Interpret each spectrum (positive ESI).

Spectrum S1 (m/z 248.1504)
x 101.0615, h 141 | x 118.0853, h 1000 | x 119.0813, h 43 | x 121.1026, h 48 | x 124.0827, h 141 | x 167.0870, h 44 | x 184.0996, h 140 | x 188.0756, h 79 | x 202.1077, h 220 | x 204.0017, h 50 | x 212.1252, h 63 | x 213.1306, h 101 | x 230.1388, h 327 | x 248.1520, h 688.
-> Ranked ion formulas (unconfirmed): C11H22NO5+ (score 0.69, explains 39%). If right, neutral C11H21NO5, [M+H]+. Under C11H22NO5+: fragment formulas: 230.1388 C11H20NO4+, 202.1077 C9H16NO4+, 118.0853 C5H12NO2+. Neutral losses: H2O to 230.1388, C2H6O to 202.1077. Eluted at 157 s.

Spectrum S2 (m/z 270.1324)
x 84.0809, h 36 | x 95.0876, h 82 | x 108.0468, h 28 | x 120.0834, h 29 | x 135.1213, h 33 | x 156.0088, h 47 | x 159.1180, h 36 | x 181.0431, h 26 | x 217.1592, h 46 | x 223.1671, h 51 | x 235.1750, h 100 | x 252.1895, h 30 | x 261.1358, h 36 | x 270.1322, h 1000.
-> Ion formula probably C11H21NNaO5+. Another ion of the same compound would help confirm this. Eluted at 157 s.

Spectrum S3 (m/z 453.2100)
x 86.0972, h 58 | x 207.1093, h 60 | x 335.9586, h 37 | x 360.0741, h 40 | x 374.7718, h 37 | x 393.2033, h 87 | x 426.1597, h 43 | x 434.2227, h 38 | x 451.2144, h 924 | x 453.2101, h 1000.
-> Composition C18H38KO10+; not identified further. Another ion of the same compound would help confirm this. Eluted at 157 s.

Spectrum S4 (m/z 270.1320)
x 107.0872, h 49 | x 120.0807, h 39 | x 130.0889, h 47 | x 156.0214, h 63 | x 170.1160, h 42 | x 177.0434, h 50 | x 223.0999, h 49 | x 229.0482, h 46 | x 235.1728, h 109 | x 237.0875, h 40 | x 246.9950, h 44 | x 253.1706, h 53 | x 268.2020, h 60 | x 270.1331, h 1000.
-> Small ions: 120.0807 C8H10N+. Possible markers: 120.0807 (phenylalanine immonium). Eluted at 158 s.

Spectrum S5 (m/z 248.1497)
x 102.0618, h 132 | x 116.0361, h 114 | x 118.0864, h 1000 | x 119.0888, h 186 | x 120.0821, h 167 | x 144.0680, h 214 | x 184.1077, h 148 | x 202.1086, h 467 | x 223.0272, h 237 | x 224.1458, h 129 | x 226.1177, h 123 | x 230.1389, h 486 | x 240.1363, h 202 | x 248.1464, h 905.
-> Neutral losses: H2O to 230.1389, C2H6O to 202.1086. Small ions: 118.0864 C5H12NO2+. Eluted at 158 s.

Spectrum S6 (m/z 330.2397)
x 86.0973, h 367 | x 123.0504, h 98 | x 132.1039, h 152 | x 159.1037, h 78 | x 171.1499, h 497, ann C9H19N2O+ | x 172.1474, h 83 | x 173.1268, h 281 | x 185.1612, h 145 | x 199.1465, h 1000, ann C15H19+ | x 200.1499, h 105 | x 201.1257, h 361, ann C14H17O+ | x 231.1719, h 352, ann C14H21N3+• | x 258.1090, h 83 | x 328.6776, h 105.
-> Ion formula probably C16H32N3O4+. A better scan would help confirm this. (p = 0.74). Eluted at 160 s.

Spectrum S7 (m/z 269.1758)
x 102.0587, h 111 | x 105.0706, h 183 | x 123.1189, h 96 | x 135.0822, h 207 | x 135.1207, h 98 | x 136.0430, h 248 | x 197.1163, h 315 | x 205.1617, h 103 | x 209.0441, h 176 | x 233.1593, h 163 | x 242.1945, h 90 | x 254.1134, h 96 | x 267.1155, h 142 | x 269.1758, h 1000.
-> Composition C15H25O4+; not identified further. A better scan would help confirm this. Eluted at 161 s.

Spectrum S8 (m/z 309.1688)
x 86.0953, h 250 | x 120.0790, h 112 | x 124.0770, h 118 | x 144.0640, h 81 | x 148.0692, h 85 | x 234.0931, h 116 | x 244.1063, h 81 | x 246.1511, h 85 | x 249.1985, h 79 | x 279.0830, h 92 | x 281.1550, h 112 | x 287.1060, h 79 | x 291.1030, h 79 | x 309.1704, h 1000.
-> Small ions: 86.0953 C5H12N+. Possible markers: 86.0953 (leucine or isoleucine immonium). Eluted at 162 s.

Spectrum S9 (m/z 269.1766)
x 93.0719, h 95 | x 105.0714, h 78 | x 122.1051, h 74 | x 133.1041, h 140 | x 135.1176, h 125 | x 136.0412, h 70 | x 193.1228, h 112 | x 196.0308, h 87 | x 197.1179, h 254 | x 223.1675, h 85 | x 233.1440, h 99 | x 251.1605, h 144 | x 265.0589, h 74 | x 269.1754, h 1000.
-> No annotation. Eluted at 163 s.

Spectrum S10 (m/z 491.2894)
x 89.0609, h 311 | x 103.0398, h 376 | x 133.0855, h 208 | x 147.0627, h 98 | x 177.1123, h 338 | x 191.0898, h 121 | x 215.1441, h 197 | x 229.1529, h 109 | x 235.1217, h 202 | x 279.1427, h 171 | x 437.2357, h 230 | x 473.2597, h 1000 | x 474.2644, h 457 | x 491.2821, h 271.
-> Ion formula probably C28H44O5P+. This spectrum alone may not be enough to confirm it. Eluted at 164 s.

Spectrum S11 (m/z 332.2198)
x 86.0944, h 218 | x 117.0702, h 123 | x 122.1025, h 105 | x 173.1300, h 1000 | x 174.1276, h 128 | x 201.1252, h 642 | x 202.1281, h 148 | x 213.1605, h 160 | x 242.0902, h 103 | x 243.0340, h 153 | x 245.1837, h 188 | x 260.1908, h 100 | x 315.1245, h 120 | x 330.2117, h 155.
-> Ion formula probably C15H30N3O5+. A better scan would help confirm this. Eluted at 165 s.

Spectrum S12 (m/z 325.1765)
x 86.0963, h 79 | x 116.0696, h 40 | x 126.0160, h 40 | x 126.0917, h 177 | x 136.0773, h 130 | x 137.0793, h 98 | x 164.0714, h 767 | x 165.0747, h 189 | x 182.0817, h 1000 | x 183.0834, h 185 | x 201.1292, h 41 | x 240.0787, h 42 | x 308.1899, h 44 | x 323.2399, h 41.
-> Composition C16H25N2O5+; not identified further. A better scan would help confirm this. Eluted at 166 s.

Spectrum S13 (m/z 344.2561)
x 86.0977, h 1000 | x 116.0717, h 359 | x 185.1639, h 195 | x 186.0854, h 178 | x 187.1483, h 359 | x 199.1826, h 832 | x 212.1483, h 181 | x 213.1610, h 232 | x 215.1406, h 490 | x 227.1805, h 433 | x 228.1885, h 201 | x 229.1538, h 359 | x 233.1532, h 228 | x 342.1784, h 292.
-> Unassigned. Eluted at 166 s.

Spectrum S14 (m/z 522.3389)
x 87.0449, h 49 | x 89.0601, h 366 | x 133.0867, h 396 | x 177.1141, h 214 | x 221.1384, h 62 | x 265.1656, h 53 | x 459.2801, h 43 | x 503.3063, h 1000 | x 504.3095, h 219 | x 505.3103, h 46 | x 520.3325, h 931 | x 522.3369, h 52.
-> Small ions: 133.0867 C6H13O3+, 89.0601 C4H9O2+. Possible markers: 133.0867 (polyethylene glycol unit), 89.0601 (polyethylene glycol unit). Eluted at 168 s.

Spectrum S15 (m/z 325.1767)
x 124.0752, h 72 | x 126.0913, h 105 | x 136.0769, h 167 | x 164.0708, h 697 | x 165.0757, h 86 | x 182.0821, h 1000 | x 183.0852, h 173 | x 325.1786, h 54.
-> Ion formula probably C16H25N2O5+. A better scan would help confirm this. Eluted at 168 s.

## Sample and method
Sample origin: Homo sapiens
MS platform: maXis
Study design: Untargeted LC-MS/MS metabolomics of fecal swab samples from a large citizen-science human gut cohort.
Material: feces
Extract: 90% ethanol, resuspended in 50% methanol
Clinical group: unhealthy (not otherwise specified)
Title: AmericanGut3K dataset
Repository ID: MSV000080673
